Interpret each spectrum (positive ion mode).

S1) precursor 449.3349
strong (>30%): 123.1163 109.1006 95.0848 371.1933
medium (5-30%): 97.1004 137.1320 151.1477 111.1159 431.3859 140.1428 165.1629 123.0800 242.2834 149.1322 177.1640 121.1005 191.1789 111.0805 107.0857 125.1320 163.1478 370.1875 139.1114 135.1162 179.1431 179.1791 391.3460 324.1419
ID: Candidate ion formulas, none certain: C26H45N2O4+ (score 0.58, explains 89%). Top candidate: [M+H]+ of C26H44N2O4. Assuming C26H45N2O4+: assigned ions: 242.2834 C16H36N+, 191.1789 C14H23+, 179.1791 C13H23+, 179.1431 C12H19O+, 177.1640 C13H21+, 165.1629 C12H21+, 163.1478 C12H19+, 151.1477 C11H19+, 149.1322 C11H17+, 140.1428 C9H18N+, 139.1114 C9H15O+, 137.1320 C10H17+, 135.1162 C10H15+, 125.1320 C9H17+, 123.1163 C9H15+, 123.0800 C8H11O+, 121.1005 C9H13+, 111.1159 C8H15+, 111.0805 C7H11O+, 109.1006 C8H13+, 107.0857 C8H11+, 97.1004 C7H13+, 95.0848 C7H11+. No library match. RT 34.9 min.

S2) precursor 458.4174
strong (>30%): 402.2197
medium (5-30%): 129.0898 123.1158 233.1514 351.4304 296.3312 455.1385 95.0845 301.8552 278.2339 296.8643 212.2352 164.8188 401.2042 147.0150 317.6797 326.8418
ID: By mass alone: 123.1158 C9H15+, 95.0845 C7H11+. Formula: undetermined. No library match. RT 34.5 min.

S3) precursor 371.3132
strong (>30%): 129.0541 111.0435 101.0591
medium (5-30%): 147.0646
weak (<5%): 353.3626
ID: Likely formula C22H42O4 ([M+H]+, ion C22H43O4+). Likely class: Fatty Acyls. Confidence 1.00. RT 34.6 min.
Peak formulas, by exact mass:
- 101.0591: C5H9O2+
- 111.0435: C6H7O2+
- 129.0541: C6H9O3+
- 147.0646: C6H11O4+
Chance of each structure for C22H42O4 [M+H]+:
- Di(2-ethylhexyl) adipate, CCCCC(CC)COC(=O)CCCCC(=O)OCC(CC)CCCC: 0.30
- Dioctyl adipate, CCCCCCCCOC(=O)CCCCC(=O)OCCCCCCCC: 0.07
- something else: 0.63

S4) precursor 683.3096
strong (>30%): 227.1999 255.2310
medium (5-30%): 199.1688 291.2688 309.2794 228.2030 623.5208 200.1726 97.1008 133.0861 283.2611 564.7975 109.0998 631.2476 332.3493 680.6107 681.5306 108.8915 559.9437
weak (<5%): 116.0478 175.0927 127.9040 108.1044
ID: By mass alone: 133.0861 C6H13O3+, 109.0998 C8H13+, 97.1008 C7H13+. Formula: undetermined. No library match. RT 33.9 min.

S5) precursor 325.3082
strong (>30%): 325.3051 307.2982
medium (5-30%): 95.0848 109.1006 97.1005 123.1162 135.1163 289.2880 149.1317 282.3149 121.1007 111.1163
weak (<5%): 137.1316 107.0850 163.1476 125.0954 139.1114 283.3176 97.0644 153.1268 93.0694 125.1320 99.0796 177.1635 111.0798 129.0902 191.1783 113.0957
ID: Likely formula C21H40O2 ([M+H]+, ion C21H41O2+). Likely class: Fatty Acyls. Confidence 0.94. RT 34.3 min.
Peak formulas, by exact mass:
- 93.0694: C7H9+
- 95.0848: C7H11+
- 97.0644: C6H9O+
- 97.1005: C7H13+
- 99.0796: C6H11O+
- 107.0850: C8H11+
- 109.1006: C8H13+
- 111.0798: C7H11O+
- 111.1163: C8H15+
- 113.0957: C7H13O+
- 121.1007: C9H13+
- 123.1162: C9H15+
- 125.0954: C8H13O+
- 125.1320: C9H17+
- 129.0902: C7H13O2+
- 135.1163: C10H15+
- 137.1316: C10H17+
- 139.1114: C9H15O+
- 149.1317: C11H17+
- 153.1268: C10H17O+
- 163.1476: C12H19+
- 177.1635: C13H21+
- 289.2880: C21H37+ loss of 2 H2O
- 307.2982: C21H39O+ loss of H2O
- 325.3051: C21H41O2+ (precursor)

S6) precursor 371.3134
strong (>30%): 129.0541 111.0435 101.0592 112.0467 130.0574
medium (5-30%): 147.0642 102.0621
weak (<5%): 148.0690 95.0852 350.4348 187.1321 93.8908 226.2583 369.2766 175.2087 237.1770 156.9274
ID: Likely formula C22H42O4 ([M+H]+, ion C22H43O4+). Likely class: Fatty Acyls. Confidence 0.99. RT 34.4 min.
Peak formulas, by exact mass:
- 101.0592: C5H9O2+
- 111.0435: C6H7O2+
- 129.0541: C6H9O3+
- 147.0642: C6H11O4+
Chance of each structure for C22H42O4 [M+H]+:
- Di(2-ethylhexyl) adipate, CCCCC(CC)COC(=O)CCCCC(=O)OCC(CC)CCCC: 0.30
- Dioctyl adipate, CCCCCCCCOC(=O)CCCCC(=O)OCCCCCCCC: 0.08
- something else: 0.62

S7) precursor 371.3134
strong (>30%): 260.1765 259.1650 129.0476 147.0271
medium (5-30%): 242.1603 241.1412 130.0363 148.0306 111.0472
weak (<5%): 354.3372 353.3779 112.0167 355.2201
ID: The ion is C22H43O4+. This scan alone may not settle the call. Some main peaks are unassigned, so the spectrum may be mixed. RT 34.4 min.

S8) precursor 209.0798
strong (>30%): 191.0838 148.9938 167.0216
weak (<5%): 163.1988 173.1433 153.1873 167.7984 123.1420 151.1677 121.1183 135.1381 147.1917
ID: Best ion formula, uncertain: C11H13O4+. This scan alone may not settle the call. Some main peaks are unassigned, so the spectrum may be mixed. RT 33.5 min.

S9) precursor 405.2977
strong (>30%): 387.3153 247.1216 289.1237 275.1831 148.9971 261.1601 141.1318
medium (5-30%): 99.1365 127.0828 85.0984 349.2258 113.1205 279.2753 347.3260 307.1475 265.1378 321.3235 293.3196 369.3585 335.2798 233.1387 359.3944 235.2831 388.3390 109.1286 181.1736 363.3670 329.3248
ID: The ion is C25H41O4+. This scan alone may not settle the call. Some main peaks are unassigned, so the spectrum may be mixed. RT 33.8 min.

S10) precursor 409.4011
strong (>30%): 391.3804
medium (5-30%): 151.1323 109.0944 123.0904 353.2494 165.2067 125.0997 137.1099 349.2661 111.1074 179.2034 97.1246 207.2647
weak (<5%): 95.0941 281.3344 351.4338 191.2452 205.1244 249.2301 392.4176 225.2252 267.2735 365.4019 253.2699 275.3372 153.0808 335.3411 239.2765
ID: The ion is C27H53O2+. This scan alone may not settle the call. Some main peaks are unassigned, so the spectrum may be mixed. RT 35.3 min.

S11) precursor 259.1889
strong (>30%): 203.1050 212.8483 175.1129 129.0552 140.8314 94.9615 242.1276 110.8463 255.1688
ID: Best ion formula, uncertain: C14H27O4+. This scan alone may not settle the call. RT 34.5 min.

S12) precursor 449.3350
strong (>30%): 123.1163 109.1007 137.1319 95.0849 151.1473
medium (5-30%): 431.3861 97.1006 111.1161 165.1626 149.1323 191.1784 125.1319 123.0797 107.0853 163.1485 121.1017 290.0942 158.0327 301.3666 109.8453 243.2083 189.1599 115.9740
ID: Candidate ion formulas, none certain: C26H45N2O4+ (score 0.54, explains 75%). Top candidate: [M+H]+ of C26H44N2O4. Assuming C26H45N2O4+: peaks explained: 243.2083 C18H27+, 191.1784 C14H23+, 189.1599 C9H21N2O2+, 165.1626 C12H21+, 151.1473 C11H19+, 149.1323 C11H17+, 137.1319 C10H17+, 125.1319 C9H17+, 123.1163 C9H15+, 123.0797 C8H11O+, 111.1161 C8H15+, 109.1007 C8H13+, 107.0853 C8H11+, 97.1006 C7H13+, 95.0849 C7H11+. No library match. RT 33.7 min.

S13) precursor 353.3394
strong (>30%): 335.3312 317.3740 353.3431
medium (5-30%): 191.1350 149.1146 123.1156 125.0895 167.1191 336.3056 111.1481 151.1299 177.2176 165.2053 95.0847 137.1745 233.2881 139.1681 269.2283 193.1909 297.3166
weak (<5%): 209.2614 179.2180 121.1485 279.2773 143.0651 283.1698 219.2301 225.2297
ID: Tentatively the lipid FA 23:1 (C23H44O2, [M+H]+). RT 34.5 min.

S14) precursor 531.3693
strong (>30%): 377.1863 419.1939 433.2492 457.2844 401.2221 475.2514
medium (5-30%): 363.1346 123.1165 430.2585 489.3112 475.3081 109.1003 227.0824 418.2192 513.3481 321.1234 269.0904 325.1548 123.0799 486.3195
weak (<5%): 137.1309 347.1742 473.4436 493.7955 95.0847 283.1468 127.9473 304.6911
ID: Mass differences fit C4H8 to 475.3081. By mass alone: 123.1165 C9H15+, 109.1003 C8H13+. Formula: undetermined. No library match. RT 34.7 min.

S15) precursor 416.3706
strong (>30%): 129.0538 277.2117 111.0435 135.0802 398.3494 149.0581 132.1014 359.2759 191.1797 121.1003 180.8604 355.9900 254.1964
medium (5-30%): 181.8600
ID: Best ion formula, uncertain: C24H50NO4+. RT 34.6 min.

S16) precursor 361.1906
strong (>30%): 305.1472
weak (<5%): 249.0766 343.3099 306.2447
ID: Best ion formula, uncertain: C21H30O3P+. This scan alone may not settle the call. RT 34.8 min.

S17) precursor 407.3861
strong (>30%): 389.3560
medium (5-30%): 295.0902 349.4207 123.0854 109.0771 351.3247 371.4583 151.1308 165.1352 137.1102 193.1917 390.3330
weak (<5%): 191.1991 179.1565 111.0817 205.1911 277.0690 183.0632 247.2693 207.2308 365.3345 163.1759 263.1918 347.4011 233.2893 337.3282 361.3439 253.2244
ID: The ion is C27H51O2+. This scan alone may not settle the call. Some main peaks are unassigned, so the spectrum may be mixed. RT 34.2 min.

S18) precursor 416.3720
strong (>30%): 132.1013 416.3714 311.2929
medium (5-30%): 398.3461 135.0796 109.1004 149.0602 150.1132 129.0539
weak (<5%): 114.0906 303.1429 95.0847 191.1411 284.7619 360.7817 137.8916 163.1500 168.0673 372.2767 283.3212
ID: [M+H]+ of C24H49NO4; a weak lead is CCCCCCCCCCCCCCCCCC(=O)OCCN(CCO)CCO or something close to it. Likely class: Fatty Acyls. Confidence 0.51. RT 33.6 min.
Peak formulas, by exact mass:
- 95.0847: C7H11+
- 109.1004: C8H13+
- 114.0906: C6H12NO+
- 129.0539: C6H9O3+
- 132.1013: C6H14NO2+
- 135.0796: C9H11O+
- 311.2929: C20H39O2+
- 416.3714: C24H50NO4+ (precursor)
Chance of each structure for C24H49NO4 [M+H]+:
- CCCCCCCCCCCCCCCCCC(=O)OCCN(CCO)CCO: 0.36
- something else: 0.64

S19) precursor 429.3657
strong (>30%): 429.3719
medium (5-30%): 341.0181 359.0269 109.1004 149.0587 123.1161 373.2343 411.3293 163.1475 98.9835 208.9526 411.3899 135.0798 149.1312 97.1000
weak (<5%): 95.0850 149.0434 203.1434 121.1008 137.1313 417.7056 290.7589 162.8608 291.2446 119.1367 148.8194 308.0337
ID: By mass alone: 163.1475 C12H19+, 149.1312 C11H17+, 137.1313 C10H17+, 123.1161 C9H15+, 121.1008 C9H13+, 109.1004 C8H13+, 97.1000 C7H13+, 95.0850 C7H11+. Formula: undetermined. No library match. RT 34.0 min.

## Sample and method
Species: Homo sapiens
MS platform: LTQ Orbitrap Velos
Time: 36 h
Method: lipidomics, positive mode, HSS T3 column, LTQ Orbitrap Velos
Treatment: icMERS-CoV infection
Extract: MPLEx chloroform phase (lipids)
Material: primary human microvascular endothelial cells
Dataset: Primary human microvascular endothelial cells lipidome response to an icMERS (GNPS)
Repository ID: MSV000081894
